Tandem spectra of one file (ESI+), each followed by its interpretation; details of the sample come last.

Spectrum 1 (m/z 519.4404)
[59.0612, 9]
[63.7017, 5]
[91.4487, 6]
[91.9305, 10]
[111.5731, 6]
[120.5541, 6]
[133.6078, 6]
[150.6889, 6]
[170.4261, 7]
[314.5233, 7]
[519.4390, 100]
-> Best ion formula, uncertain: C31H60NaO4+. Another ion of the same compound would help confirm this. Eluted at 0.9 min.

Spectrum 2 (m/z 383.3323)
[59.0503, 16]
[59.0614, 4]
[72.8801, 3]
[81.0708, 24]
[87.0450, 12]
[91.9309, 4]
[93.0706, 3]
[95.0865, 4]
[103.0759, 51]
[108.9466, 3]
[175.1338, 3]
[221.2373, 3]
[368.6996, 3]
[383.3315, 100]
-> Composition C27H43O+; not identified further. A better scan would help confirm this. Eluted at 1.1 min.

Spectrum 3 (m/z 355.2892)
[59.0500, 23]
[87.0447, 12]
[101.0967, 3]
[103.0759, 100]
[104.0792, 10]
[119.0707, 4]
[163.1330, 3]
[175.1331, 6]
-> C17H40NO6+; most likely C17H36O6 as [M+NH4]+. No structure assigned. The selected precursor is its M+1 isotope peak. Estimated probability 0.79. Eluted at 1.1 min.

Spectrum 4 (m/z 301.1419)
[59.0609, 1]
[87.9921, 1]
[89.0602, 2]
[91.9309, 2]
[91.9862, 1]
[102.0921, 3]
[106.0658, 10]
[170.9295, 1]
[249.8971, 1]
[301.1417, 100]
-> Low-mass fragments fit 106.0658 C7H8N+, 89.0602 C4H9O2+, 59.0609 C2H7N2+. Eluted at 1.1 min.

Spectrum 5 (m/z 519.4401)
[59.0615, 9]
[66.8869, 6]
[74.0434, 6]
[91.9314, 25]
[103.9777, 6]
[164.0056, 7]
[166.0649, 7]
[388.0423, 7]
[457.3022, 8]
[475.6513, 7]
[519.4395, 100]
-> Composition C31H60NaO4+; not identified further. Another ion of the same compound would help confirm this. Eluted at 1.2 min.

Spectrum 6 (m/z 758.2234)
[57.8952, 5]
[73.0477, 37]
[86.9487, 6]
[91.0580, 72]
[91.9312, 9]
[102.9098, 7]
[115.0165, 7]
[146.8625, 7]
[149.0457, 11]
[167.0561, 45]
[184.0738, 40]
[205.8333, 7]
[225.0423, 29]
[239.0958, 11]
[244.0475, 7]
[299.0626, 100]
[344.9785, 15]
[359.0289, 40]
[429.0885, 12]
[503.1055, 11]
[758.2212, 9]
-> Reads as siloxane background ion. Estimated probability 0.95. Eluted at 1.4 min.

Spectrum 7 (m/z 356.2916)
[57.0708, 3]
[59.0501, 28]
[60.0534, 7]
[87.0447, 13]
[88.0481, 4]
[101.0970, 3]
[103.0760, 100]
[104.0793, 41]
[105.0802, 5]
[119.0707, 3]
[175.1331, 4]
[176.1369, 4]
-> C17H40NO6+; most likely C17H36O6 as [M+NH4]+. No structure assigned. The selected precursor is its M+2 isotope peak. Estimated probability 0.73. Eluted at 1.4 min.

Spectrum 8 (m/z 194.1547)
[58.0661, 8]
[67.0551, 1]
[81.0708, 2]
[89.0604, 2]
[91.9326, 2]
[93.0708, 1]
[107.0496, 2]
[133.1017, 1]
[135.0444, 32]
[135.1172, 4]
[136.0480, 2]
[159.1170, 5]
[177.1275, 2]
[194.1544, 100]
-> C12H20NO+; most likely C12H19NO as [M+H]+. No structure assigned. Eluted at 1.5 min.

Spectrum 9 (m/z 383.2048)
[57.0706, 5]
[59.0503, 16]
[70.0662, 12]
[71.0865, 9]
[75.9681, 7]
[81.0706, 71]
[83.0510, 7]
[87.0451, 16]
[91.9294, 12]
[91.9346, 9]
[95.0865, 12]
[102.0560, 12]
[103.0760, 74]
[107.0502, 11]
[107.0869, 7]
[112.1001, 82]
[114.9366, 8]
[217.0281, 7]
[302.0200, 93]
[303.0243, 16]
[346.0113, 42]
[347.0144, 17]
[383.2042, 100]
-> Low-mass fragments fit 107.0869 C8H11+, 102.0560 C4H8NO2+, 95.0865 C7H11+, 87.0451 C4H7O2+, 81.0706 C6H9+, 71.0865 C5H11+, 70.0662 C4H8N+, 59.0503 C3H7O+, 57.0706 C4H9+. Eluted at 1.5 min.

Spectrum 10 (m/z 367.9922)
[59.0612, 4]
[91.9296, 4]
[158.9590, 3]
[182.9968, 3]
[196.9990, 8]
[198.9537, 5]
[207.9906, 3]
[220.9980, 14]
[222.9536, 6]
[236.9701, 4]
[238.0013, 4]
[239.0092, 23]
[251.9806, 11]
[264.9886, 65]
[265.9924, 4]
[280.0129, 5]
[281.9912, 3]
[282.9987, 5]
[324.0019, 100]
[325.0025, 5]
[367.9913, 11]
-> Reads as iron adduct ion (FeC9H14NO11+). Estimated probability 0.80. Eluted at 1.5 min.

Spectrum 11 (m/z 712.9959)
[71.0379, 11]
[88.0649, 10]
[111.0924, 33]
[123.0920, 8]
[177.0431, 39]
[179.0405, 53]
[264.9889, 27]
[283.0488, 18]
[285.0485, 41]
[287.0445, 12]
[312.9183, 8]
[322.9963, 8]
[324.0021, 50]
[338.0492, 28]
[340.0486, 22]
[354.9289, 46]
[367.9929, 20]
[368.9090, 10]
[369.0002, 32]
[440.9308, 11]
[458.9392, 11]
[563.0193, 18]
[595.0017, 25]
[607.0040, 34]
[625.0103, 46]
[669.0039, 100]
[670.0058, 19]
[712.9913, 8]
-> Low-mass fragments fit 123.0920 C7H11N2+, 111.0924 C6H11N2+. Eluted at 1.5 min.

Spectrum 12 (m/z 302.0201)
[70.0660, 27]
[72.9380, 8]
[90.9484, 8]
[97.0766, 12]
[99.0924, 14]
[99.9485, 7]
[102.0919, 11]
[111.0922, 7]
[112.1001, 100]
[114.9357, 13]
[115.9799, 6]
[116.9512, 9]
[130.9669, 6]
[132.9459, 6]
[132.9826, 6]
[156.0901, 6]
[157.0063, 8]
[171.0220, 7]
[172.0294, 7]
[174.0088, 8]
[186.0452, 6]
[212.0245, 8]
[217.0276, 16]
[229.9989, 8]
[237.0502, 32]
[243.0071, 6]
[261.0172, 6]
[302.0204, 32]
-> Low-mass fragments fit 99.0924 C5H11N2+, 97.0766 C5H9N2+, 70.0660 C4H8N+. Possible markers: 70.0660 (proline immonium). Eluted at 1.5 min.

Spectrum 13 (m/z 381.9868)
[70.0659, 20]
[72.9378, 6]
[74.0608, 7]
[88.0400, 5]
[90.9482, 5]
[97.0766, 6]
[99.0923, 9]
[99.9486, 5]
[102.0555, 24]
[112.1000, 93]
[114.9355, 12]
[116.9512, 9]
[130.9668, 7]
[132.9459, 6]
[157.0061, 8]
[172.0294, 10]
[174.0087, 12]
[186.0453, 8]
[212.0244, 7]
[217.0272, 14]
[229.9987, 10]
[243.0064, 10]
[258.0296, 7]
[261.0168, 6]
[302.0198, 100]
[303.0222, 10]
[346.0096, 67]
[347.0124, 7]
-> Reads as iron adduct ion (FeC13H12NO9+). Estimated probability 0.62. Eluted at 1.5 min.

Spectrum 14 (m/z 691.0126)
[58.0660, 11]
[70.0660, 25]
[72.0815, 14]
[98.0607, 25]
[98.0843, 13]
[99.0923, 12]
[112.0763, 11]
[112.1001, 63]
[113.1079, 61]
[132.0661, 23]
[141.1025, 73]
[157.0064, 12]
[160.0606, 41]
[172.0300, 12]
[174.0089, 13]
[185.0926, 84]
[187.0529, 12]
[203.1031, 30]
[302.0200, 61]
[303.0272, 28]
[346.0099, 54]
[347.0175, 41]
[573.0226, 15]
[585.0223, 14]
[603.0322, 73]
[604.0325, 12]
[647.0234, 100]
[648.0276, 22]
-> Possibly a dimer of the ion at 346.0099. Precursor loses CO2 to 647.0234. Low-mass fragments fit 132.0661 C5H10NO3+, 113.1079 C6H13N2+, 99.0923 C5H11N2+, 72.0815 C4H10N+, 70.0660 C4H8N+, 58.0660 C3H8N+. Possible markers: 70.0660 (proline immonium). Eluted at 1.5 min.

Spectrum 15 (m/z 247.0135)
[71.0499, 8] [C4H7O+]
[82.9900, 25] [H4O3P+]
[83.0499, 22] [C5H7O+]
[117.0104, 33]
[135.0209, 7] [C4H8O3P+]
[147.0208, 10] [C5H8O3P+ (H5O4P lost)]
[165.0314, 38] [C5H10O4P+ (H3O3P lost)]
[183.0420, 100]
[184.0455, 4]
[229.0028, 57] [C5H11O6P2+ (H2O lost)]
[247.0132, 20] [C5H13O7P2+ precursor]
-> C5H13O7P2+; most likely C5H12O7P2 as [M+H]+. No structure assigned. Estimated probability 0.90. Eluted at 1.5 min.

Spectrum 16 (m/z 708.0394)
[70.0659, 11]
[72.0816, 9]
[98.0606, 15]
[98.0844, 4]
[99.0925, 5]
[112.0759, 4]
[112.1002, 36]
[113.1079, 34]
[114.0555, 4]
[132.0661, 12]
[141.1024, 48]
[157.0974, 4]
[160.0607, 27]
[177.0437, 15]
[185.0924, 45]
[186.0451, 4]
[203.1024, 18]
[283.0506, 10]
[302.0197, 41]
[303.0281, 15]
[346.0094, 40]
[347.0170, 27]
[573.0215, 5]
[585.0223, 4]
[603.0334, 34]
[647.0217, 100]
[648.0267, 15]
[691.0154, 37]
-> Precursor loses NH3 to 691.0154. Low-mass fragments fit 132.0661 C5H10NO3+, 113.1079 C6H13N2+, 72.0816 C4H10N+, 70.0659 C4H8N+. Eluted at 1.5 min.

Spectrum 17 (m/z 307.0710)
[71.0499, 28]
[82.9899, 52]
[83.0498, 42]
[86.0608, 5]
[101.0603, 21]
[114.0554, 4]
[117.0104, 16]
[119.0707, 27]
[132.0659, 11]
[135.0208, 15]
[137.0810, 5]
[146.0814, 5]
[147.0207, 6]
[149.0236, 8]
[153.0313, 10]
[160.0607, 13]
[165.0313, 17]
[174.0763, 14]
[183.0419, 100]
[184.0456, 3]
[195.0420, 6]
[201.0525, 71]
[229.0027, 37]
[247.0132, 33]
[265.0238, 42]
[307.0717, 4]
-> Precursor loses C3H6 to 265.0238. Low-mass fragments fit 146.0814 C6H12NO3+, 132.0659 C5H10NO3+, 119.0707 C5H11O3+. Eluted at 1.5 min.

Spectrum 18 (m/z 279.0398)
[71.0499, 61] [C4H7O+]
[78.9951, 4]
[82.9900, 73]
[83.0498, 66] [C5H7O+]
[89.0603, 4] [C4H9O2+]
[97.0055, 100]
[101.0603, 40] [C5H9O2+]
[117.0104, 17]
[119.0707, 53] [C5H11O3+]
[135.0208, 26]
[137.0811, 8]
[147.0205, 7]
[149.0237, 45]
[149.0361, 7]
[153.0313, 16]
[165.0314, 13]
[167.0471, 7]
[183.0419, 69]
[197.0577, 39]
[201.0525, 67]
[215.0681, 46]
[229.0027, 20] [C7H11KO4P+ (CH6O2 lost)]
[243.0186, 9] [C8H13KO4P+ (2 H2O lost)]
[279.0397, 14] [C8H17KO6P+ precursor]
-> Best ion formula, uncertain: C8H17KO6P+. Another ion of the same compound would help confirm this. Estimated probability 0.86. Eluted at 1.5 min.

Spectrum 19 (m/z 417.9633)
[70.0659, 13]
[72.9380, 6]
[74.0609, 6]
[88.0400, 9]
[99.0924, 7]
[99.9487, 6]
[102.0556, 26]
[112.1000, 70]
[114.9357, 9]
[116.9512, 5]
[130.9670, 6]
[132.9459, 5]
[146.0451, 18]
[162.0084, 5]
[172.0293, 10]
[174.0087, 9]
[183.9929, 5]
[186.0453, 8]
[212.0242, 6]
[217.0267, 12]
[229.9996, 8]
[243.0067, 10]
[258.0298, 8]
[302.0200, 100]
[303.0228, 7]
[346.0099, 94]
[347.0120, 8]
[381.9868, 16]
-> Precursor loses HCl to 381.9868. Low-mass fragments fit 102.0556 C4H8NO2+, 99.0924 C5H11N2+, 88.0400 C3H6NO2+, 74.0609 C3H8NO+, 70.0659 C4H8N+. Eluted at 1.5 min.

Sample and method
Source: Homo sapiens
Acquired on: Q-Exactive
Preparation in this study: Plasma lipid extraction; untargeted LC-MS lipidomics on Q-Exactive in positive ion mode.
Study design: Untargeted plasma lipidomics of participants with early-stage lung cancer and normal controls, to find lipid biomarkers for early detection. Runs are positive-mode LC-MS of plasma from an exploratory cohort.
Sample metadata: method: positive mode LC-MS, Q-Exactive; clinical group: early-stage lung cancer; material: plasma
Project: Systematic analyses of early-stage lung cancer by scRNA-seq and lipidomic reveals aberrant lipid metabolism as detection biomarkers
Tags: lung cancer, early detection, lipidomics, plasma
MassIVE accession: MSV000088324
